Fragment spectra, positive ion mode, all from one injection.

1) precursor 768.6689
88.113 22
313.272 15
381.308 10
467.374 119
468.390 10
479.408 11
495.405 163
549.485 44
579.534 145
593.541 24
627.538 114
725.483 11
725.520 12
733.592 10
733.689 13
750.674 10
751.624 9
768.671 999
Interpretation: Ion formula probably C46H90NO7+. Confidence 0.65. Retention 8.8 min.
Annotated peaks: m/z 768.671 precursor | m/z 579.534 C37H71O4+ | m/z 549.485 C35H65O4+ | m/z 495.405 C30H55O5+ | m/z 479.408 C30H55O4+ | m/z 467.374 C28H51O5+ | m/z 313.272 C19H37O3+

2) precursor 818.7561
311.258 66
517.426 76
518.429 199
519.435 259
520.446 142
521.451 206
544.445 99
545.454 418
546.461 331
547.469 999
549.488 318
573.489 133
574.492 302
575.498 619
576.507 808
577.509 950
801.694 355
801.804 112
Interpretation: Ion formula probably C52H100NO5+. Retention 9.8 min.
Annotated peaks: m/z 576.507 C37H68O4+• | m/z 575.498 C37H67O4+ | m/z 574.492 C37H66O4+• | m/z 549.488 C35H65O4+ | m/z 547.469 C35H63O4+ | m/z 546.461 C35H62O4+• | m/z 520.446 C33H60O4+• | m/z 518.429 C33H58O4+• | m/z 311.258 C19H35O3+

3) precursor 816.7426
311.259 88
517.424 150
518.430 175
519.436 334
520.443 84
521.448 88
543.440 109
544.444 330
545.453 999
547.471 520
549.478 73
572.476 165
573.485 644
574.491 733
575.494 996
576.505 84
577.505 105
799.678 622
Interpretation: Ion formula probably C52H98NO5+. Retention 9.5 min.
Annotated peaks: m/z 577.505 C36H67NO4+• | m/z 574.491 C37H66O4+• | m/z 573.485 C37H65O4+ | m/z 572.476 C37H64O4+• | m/z 547.471 C35H63O4+ | m/z 545.453 C35H61O4+ | m/z 544.444 C35H60O4+• | m/z 519.436 C33H59O4+ | m/z 518.430 C33H58O4+• | m/z 517.424 C33H57O4+ | m/z 311.259 C19H35O3+

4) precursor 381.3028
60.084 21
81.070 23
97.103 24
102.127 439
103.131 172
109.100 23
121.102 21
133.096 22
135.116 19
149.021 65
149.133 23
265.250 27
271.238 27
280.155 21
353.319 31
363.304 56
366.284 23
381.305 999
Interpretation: Low-mass fragments fit 149.133 C11H17+, 109.100 C8H13+, 102.127 C6H16N+, 81.070 C6H9+. Retention 8.4 min.

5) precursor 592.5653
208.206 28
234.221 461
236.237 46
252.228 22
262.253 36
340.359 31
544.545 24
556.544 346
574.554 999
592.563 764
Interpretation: Ion C38H74NO3+, likely [M+H]+ of C38H73NO3; structure open. Confidence 0.75. Retention 7.8 min.
Annotated peaks: m/z 592.563 precursor | m/z 574.554 C38H72NO2+ (loss of H2O) | m/z 556.544 C38H70NO+ (loss of 2 H2O) | m/z 236.237 C16H30N+ | m/z 234.221 C16H28N+

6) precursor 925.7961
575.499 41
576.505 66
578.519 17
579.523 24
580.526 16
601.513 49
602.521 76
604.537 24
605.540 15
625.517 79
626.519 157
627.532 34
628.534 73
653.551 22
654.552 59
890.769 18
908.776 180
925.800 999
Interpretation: Ion formula probably C58H105N2O6+. This ion alone may not settle the call. Confidence 0.57. Retention 10.3 min.
Annotated peaks: m/z 925.800 precursor | m/z 653.551 C43H73O4+ | m/z 605.540 C41H69N2O+ | m/z 601.513 C34H69N2O6+ | m/z 580.526 C36H70NO4+ | m/z 579.523 C39H67N2O+

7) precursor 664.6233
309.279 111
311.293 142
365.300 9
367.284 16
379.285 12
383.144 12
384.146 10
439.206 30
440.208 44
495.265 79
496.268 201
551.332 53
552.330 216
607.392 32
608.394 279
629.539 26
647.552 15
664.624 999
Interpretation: Ion C42H82NO4+, likely [M]+ of C42H82NO4; structure open. Retention 7.9 min.

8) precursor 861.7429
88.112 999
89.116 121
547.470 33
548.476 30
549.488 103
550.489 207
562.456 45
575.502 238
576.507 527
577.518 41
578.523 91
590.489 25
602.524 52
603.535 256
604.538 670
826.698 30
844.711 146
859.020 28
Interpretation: Ion formula probably C53H98NO7+. The selected precursor is its M+1 isotope peak. Confidence 0.79. Retention 9.7 min.

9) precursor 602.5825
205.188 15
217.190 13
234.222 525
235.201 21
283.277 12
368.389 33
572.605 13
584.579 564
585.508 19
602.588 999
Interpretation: Ion formula probably C40H76NO2+. Confidence 0.73. Retention 8.3 min.
Annotated peaks: m/z 602.588 precursor | m/z 584.579 C40H74NO+ (loss of H2O) | m/z 368.389 C24H50NO+ | m/z 234.222 C16H28N+

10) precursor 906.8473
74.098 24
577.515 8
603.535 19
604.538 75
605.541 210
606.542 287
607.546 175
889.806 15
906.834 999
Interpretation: Ion formula probably C57H112NO6+. This scan alone may not settle the call. Retention 10.6 min.

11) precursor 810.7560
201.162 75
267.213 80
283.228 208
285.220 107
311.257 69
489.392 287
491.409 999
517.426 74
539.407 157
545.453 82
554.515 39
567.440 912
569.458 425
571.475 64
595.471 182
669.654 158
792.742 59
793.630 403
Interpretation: Ion formula probably C50H100NO6+. Retention 9.1 min.

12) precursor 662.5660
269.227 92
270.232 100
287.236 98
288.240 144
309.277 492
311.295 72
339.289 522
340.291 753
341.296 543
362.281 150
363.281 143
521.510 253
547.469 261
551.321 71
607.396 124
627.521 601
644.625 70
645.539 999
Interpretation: Ion formula probably C41H74NO5+. The selected precursor is its M+2 isotope peak. Retention 7.7 min.

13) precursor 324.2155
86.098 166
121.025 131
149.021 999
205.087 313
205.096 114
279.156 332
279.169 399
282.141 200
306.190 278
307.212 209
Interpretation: Ion formula C18H30NO4+; adduct and structure open. This scan alone may not settle the call. Retention 8.3 min.

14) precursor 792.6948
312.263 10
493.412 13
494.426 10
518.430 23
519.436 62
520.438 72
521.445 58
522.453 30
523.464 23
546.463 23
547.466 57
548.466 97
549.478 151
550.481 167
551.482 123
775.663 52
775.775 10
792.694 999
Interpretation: Ion formula probably C49H92NO6+. The selected precursor is its M+2 isotope peak. Confidence 0.75. Retention 9.4 min.

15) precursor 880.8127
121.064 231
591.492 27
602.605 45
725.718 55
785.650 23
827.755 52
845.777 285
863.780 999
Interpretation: Mass differences fit NH3 to 863.780, H2O + NH3 to 845.777. Retention 8.2 min.

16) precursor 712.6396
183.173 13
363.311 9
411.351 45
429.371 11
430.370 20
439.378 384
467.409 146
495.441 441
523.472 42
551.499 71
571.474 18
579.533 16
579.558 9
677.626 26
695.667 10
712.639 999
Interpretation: Ion formula probably C43H86NO6+. Retention 9.5 min.
Annotated peaks: m/z 712.639 precursor | m/z 551.499 C35H67O4+ | m/z 523.472 C33H63O4+ | m/z 495.441 C31H59O4+ | m/z 467.409 C29H55O4+ | m/z 439.378 C27H51O4+

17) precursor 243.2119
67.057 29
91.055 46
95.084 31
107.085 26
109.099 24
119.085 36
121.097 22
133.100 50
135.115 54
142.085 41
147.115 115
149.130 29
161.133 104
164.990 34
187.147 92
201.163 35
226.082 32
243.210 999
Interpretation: Ion formula C18H27+; adduct and structure open. This scan alone may not settle the call. Retention 10.9 min.

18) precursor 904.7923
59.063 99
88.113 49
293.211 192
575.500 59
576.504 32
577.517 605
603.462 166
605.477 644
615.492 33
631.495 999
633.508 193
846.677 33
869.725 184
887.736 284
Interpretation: Ion formula probably C56H106NO7+. Confidence 0.57. Retention 9.0 min.
Annotated peaks: m/z 633.508 C39H69O6+ | m/z 605.477 C37H65O6+ | m/z 577.517 C37H69O4+ | m/z 575.500 C37H67O4+ | m/z 293.211 C18H29O3+

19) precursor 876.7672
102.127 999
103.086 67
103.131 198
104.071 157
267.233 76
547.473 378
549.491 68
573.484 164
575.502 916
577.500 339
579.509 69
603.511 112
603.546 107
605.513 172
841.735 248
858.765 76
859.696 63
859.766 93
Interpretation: Low-mass fragments fit 104.071 C4H10NO2+, 103.086 C4H11N2O+, 102.127 C6H16N+. Retention 9.6 min.

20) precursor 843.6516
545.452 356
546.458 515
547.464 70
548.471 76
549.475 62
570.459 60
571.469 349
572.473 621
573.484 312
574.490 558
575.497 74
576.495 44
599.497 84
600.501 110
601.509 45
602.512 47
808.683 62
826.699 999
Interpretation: Ion formula probably C53H88NaO6+. This ion alone may not settle the call. Confidence 0.73. Retention 9.5 min.
Annotated peaks: m/z 599.497 C37H68NaO4+ | m/z 575.497 C35H68NaO4+

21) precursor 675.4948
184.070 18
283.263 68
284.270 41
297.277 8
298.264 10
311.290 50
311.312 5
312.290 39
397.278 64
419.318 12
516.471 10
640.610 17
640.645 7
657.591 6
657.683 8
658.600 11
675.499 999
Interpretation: Ion formula C39H72KO6+; adduct and structure open. This ion alone may not settle the call. Retention 8.4 min.

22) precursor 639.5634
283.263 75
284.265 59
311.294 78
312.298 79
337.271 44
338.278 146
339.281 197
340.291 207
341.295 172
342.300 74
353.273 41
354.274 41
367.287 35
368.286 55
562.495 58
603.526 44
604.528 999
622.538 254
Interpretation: Ion formula probably C38H75N2O5+. This ion alone may not settle the call. Confidence 0.69. Retention 7.7 min.
Annotated peaks: m/z 622.538 C38H72NO5+ (loss of NH3) | m/z 604.528 C38H70NO4+ (loss of H2O + NH3) | m/z 341.295 C23H37N2+ | m/z 339.281 C23H35N2+ | m/z 311.294 C20H39O2+ | m/z 283.263 C18H35O2+

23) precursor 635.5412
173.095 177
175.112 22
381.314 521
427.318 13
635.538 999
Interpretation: Ranked ion formulas (unconfirmed): C43H71O3+ (95% of fragment height). If right, neutral C43H70O3, [M+H]+. Assuming C43H71O3+: peaks explained: 381.314 C27H41O+, 175.112 C12H15O+, 173.095 C12H13O+. Retention 8.6 min.

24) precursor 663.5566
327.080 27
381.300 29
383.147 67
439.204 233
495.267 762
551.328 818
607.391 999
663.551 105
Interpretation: Ion formula probably C41H75O6+. This ion alone may not settle the call. Much of the strong signal is not assigned to this ion. Retention 8.5 min.

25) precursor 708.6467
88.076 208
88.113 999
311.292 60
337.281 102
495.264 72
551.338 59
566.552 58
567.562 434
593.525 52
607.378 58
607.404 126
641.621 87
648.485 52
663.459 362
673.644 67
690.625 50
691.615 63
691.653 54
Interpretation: Low-mass fragments fit 88.113 C5H14N+, 88.076 C4H10NO+. Retention 8.1 min.

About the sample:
Sample origin: Aedes albopictus
Study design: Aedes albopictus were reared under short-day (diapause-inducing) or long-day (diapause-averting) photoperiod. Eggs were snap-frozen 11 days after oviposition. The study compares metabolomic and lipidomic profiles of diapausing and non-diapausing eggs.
Material: eggs
Time: 11 days post-oviposition
Treatment: short day photoperiod (8h light:16h dark), diapause
Method: QTOF positive mode
Title: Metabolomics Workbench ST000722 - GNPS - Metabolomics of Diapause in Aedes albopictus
Keywords: Metabolomics Workbench, ST000722, MS analysis
MassIVE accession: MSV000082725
